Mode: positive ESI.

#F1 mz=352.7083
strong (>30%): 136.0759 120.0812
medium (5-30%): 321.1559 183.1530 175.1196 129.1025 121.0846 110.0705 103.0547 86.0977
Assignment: Fragments with one fitting formula: 136.0759 C8H10NO+, 129.1025 C6H13N2O+, 120.0812 C8H10N+, 103.0547 C8H7+. Formula: undetermined. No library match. Retention time: 2.8 min.

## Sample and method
Source: Mus musculus
MS platform: impact
Preparation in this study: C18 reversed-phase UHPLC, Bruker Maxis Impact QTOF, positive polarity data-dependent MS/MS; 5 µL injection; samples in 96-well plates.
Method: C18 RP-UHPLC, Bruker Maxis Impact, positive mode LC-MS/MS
